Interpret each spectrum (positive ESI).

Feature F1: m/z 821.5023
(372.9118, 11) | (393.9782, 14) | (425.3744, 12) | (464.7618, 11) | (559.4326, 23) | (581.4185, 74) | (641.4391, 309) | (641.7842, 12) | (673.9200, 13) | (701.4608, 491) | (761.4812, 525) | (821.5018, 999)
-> Likely formula C43H74O13 ([M+Na]+, ion C43H74NaO13+). (p = 0.80). RT = 8.3 min.
Peaks: 821.5018 C43H74NaO13+ (precursor); 761.4812 C41H70NaO11+ loss of C2H4O2; 641.4391 C37H62NaO7+ loss of C6H12O6; 581.4185 C35H58NaO5+; 559.4326 C33H60NaO5+

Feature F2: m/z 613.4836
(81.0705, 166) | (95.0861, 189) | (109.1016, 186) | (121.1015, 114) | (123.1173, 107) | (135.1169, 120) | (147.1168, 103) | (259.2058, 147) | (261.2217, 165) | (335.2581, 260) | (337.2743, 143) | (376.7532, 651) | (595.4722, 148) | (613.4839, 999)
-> Best ion formula, uncertain: C39H65O5+. (p = 0.87). RT = 8.4 min.
Peaks: 613.4839 C39H65O5+ (precursor); 595.4722 C39H63O4+ loss of H2O; 337.2743 C21H37O3+; 335.2581 C21H35O3+; 261.2217 C18H29O+; 259.2058 C18H27O+; 147.1168 C11H15+; 135.1169 C10H15+; 123.1173 C9H15+; 121.1015 C9H13+; 109.1016 C8H13+; 95.0861 C7H11+; 81.0705 C6H9+

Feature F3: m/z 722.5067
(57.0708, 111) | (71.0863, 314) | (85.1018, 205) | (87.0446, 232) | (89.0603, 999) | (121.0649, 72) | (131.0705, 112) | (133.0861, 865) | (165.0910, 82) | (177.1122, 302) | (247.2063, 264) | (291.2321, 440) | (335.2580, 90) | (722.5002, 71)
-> Tentatively CCCCCCCCCc1ccc(OCCOCCOCCOCCOCCOCCOCCOCCOCCOCCOCCO)cc1 or a related isomer (C37H68O12, [M+NH4]+). Likely class: Phenol ethers. (p = 0.53). RT = 8.5 min.
Peaks: 722.5002 C37H72NO12+ (precursor); 335.2580 C21H35O3+; 291.2321 C19H31O2+; 247.2063 C17H27O+; 177.1122 C8H17O4+; 165.0910 C10H13O2+; 133.0861 C6H13O3+; 131.0705 C6H11O3+; 121.0649 C8H9O+; 89.0603 C4H9O2+; 87.0446 C4H7O2+; 85.1018 C6H13+; 71.0863 C5H11+; 57.0708 C4H9+
Possible structures for C37H68O12 [M+NH4]+ (probability): CCCCCCCCCc1ccc(OCCOCCOCCOCCOCCOCCOCCOCCOCCOCCOCCO)cc1: 0.37; CCCCCCC(C)(C)c1ccc(OCCOCCOCCOCCOCCOCCOCCOCCOCCOCCOCCO)cc1: 0.11; CCC(C)CCC(CC)c1ccc(OCCOCCOCCOCCOCCOCCOCCOCCOCCOCCOCCO)cc1: 0.06; not listed: 0.46

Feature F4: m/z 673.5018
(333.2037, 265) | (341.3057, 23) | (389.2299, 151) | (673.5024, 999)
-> Best ion formula, uncertain: C39H70NaO7+. (p = 0.67). RT = 8.3 min.
Peaks: 673.5024 C39H70NaO7+ (precursor); 389.2299 C21H34NaO5+; 341.3057 C21H41O3+; 333.2037 C18H30NaO4+

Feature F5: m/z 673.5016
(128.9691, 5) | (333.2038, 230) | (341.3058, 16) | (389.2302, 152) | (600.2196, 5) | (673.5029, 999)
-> Best ion formula, uncertain: C39H70NaO7+. (p = 0.67). RT = 8.3 min.
Peaks: 673.5029 C39H70NaO7+ (precursor); 389.2302 C21H34NaO5+; 341.3058 C21H41O3+; 333.2038 C18H30NaO4+

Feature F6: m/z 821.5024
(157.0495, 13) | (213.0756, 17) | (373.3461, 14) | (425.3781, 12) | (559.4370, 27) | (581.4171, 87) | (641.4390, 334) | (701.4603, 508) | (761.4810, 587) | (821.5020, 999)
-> Likely formula C43H74O13 ([M+Na]+, ion C43H74NaO13+). (p = 0.80). RT = 8.2 min.
Peaks: 821.5020 C43H74NaO13+ (precursor); 761.4810 C41H70NaO11+ loss of C2H4O2; 641.4390 C37H62NaO7+ loss of C6H12O6; 581.4171 C35H58NaO5+; 559.4370 C35H59O5+

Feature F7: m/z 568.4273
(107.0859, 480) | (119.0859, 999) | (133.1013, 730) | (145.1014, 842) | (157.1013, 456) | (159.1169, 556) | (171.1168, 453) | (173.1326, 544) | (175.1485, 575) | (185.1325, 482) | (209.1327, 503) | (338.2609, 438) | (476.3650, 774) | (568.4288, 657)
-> Low-mass fragments fit 173.1326 C13H17+, 171.1168 C13H15+, 159.1169 C12H15+, 157.1013 C12H13+, 145.1014 C11H13+, 133.1013 C10H13+, 119.0859 C9H11+, 107.0859 C8H11+. Ranked ion formulas (unconfirmed): C36H59NO2P+, score 0.14. RT = 8.3 min

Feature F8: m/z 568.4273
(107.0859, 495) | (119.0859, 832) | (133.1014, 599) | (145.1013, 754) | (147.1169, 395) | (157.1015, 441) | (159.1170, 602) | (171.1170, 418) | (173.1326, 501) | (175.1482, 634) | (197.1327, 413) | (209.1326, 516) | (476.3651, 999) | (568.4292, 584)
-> Low-mass fragments fit 173.1326 C13H17+, 171.1170 C13H15+, 159.1170 C12H15+, 157.1015 C12H13+, 147.1169 C11H15+, 145.1013 C11H13+, 133.1014 C10H13+, 119.0859 C9H11+, 107.0859 C8H11+. Ranked ion formulas (unconfirmed): C36H59NO2P+, score 0.14. RT = 8.3 min

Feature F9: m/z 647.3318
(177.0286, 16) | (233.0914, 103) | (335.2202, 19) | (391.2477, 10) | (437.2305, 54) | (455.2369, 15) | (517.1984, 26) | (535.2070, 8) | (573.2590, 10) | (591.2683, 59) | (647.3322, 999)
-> Best ion formula, uncertain: C33H53NaO9P+. This ion alone may not settle the call. (p = 0.70). RT = 8.3 min.
Peaks: 647.3322 C33H53NaO9P+ (precursor); 591.2683 C29H45NaO9P+ loss of C4H8; 573.2590 C29H43NaO8P+ loss of C4H10O; 535.2070 C25H37NaO9P+ loss of C8H16; 517.1984 C25H35NaO8P+ loss of C8H18O; 455.2369 C18H41NaO9P+ loss of C15H12; 335.2202 C18H32NaO4+; 233.0914 C8H19NaO4P+; 177.0286 C4H11NaO4P+

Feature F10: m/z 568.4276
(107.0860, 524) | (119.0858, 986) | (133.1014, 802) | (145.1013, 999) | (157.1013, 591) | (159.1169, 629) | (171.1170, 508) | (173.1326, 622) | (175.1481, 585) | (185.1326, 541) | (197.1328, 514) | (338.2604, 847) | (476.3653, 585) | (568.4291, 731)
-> Low-mass fragments fit 173.1326 C13H17+, 171.1170 C13H15+, 159.1169 C12H15+, 157.1013 C12H13+, 145.1013 C11H13+, 133.1014 C10H13+, 119.0858 C9H11+, 107.0860 C8H11+. Ranked ion formulas (unconfirmed): C36H59NO2P+, score 0.14. RT = 8.3 min

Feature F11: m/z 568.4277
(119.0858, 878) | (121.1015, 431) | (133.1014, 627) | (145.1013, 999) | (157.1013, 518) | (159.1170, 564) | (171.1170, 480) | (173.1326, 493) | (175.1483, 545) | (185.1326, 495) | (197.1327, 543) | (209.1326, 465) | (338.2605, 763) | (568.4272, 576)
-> Low-mass fragments fit 173.1326 C13H17+, 171.1170 C13H15+, 159.1170 C12H15+, 157.1013 C12H13+, 145.1013 C11H13+, 133.1014 C10H13+, 121.1015 C9H13+, 119.0858 C9H11+. Ranked ion formulas (unconfirmed): C36H59NO2P+, score 0.14. RT = 8.2 min

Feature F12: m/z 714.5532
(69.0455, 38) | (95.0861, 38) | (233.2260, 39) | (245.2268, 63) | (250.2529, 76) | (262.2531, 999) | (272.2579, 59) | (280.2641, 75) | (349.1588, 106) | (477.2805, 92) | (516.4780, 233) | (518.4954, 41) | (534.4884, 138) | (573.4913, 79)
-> A weak lead: HexCer 34:2;O3, C40H75NO9, [M+H]+. (p = 0.62). RT = 8.4 min.
Peaks: 573.4913 C37H65O4+ loss of C3H11NO5; 534.4884 C34H64NO3+ loss of C6H12O6; 518.4954 C34H64NO2+ loss of C6H12O7; 516.4780 C34H62NO2+ loss of C6H14O7; 280.2641 C18H34NO+; 272.2579 C16H34NO2+; 262.2531 C18H32N+; 250.2529 C17H32N+; 245.2268 C18H29+

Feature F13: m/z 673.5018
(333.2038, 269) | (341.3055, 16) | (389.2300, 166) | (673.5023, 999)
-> Best ion formula, uncertain: C39H70NaO7+. (p = 0.67). RT = 8.2 min.
Peaks: 673.5023 C39H70NaO7+ (precursor); 389.2300 C21H34NaO5+; 341.3055 C21H41O3+; 333.2038 C18H30NaO4+

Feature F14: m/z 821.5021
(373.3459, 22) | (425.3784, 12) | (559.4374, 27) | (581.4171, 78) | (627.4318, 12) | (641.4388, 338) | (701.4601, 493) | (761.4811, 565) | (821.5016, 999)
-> Likely formula C43H74O13 ([M+Na]+, ion C43H74NaO13+). (p = 0.80). RT = 8.3 min.
Peaks: 821.5016 C43H74NaO13+ (precursor); 761.4811 C41H70NaO11+ loss of C2H4O2; 641.4388 C37H62NaO7+ loss of C6H12O6; 581.4171 C35H58NaO5+; 559.4374 C35H59O5+

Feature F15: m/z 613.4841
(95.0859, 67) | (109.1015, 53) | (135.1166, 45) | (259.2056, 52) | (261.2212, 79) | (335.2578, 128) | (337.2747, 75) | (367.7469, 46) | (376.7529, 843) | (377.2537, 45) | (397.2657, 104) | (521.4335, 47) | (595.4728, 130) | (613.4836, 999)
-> Best ion formula, uncertain: C39H65O5+. RT = 8.4 min

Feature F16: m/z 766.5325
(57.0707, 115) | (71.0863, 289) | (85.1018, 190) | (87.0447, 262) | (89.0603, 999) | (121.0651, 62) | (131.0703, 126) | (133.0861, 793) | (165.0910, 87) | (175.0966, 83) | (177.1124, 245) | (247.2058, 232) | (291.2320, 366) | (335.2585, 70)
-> Tentatively CCCCCCCCCc1ccc(OCCOCCOCCOCCOCCOCCOCCOCCOCCOCCOCCOCCO)cc1 or a related isomer (C39H72O13, [M+NH4]+). (p = 0.52). RT = 8.4 min.
Peaks: 335.2585 C21H35O3+; 291.2320 C19H31O2+; 247.2058 C17H27O+; 177.1124 C8H17O4+; 175.0966 C8H15O4+; 165.0910 C10H13O2+; 133.0861 C6H13O3+; 131.0703 C6H11O3+; 121.0651 C8H9O+; 89.0603 C4H9O2+; 87.0447 C4H7O2+; 85.1018 C6H13+; 71.0863 C5H11+; 57.0707 C4H9+
Possible structures for C39H72O13 [M+NH4]+ (probability): CCCCCCCCCc1ccc(OCCOCCOCCOCCOCCOCCOCCOCCOCCOCCOCCOCCO)cc1: 0.33; CCCCCCC(C)(C)c1ccc(OCCOCCOCCOCCOCCOCCOCCOCCOCCOCCOCCOCCO)cc1: 0.04; not listed: 0.63

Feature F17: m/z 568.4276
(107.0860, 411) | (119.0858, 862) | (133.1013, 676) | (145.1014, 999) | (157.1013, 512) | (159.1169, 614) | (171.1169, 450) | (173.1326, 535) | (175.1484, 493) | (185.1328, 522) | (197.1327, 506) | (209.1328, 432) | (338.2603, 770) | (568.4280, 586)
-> Low-mass fragments fit 173.1326 C13H17+, 171.1169 C13H15+, 159.1169 C12H15+, 157.1013 C12H13+, 145.1014 C11H13+, 133.1013 C10H13+, 119.0858 C9H11+, 107.0860 C8H11+. Ranked ion formulas (unconfirmed): C36H59NO2P+, score 0.14. RT = 8.3 min

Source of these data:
Species: Carpinus betulus
Mass spectrometer: Orbitrap Fusion
Material: flower
Setting: botanical garden, adult live plants
Dataset: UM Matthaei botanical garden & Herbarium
